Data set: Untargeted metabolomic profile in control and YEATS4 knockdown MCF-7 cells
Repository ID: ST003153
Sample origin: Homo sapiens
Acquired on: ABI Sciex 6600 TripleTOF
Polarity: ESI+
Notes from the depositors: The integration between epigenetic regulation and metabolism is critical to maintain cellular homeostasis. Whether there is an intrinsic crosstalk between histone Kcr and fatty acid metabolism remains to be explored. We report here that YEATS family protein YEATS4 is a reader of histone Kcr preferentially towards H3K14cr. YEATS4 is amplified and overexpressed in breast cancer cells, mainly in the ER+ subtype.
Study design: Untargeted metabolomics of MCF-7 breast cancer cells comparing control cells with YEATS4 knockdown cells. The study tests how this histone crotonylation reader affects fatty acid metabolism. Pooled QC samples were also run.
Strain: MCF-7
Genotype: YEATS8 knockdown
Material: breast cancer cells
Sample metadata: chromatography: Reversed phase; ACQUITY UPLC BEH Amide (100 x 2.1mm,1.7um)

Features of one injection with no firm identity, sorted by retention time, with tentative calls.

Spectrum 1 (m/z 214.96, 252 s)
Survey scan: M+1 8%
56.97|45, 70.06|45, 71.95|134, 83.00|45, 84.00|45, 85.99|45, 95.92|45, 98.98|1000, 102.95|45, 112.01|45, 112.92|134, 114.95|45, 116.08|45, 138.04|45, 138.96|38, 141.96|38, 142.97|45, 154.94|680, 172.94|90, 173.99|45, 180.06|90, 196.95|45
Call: Likely inorganic or metal-containing ion. This scan alone may not settle the call. (p = 0.78)

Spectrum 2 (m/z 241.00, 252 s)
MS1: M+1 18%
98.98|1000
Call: Likely inorganic or metal-containing ion. (p = 0.80)

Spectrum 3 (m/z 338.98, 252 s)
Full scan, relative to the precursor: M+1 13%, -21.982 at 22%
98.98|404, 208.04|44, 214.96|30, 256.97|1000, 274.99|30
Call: Likely inorganic or metal-containing ion. (p = 0.80)

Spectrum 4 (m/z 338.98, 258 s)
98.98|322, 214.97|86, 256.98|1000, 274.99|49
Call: Likely inorganic or metal-containing ion. (p = 0.80)

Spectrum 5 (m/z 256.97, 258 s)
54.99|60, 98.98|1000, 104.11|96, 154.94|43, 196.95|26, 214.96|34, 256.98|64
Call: Likely inorganic or metal-containing ion. (p = 0.80)

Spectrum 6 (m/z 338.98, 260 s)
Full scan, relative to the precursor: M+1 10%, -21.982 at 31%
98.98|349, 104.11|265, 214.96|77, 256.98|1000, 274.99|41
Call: Likely inorganic or metal-containing ion. (p = 0.80)

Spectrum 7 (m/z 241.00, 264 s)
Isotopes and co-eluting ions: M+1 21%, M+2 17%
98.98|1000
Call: Likely inorganic or metal-containing ion. This scan alone may not settle the call. (p = 0.78)

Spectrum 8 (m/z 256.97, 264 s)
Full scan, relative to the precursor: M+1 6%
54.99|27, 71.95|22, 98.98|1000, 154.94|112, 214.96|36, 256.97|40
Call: Likely inorganic or metal-containing ion. (p = 0.80)
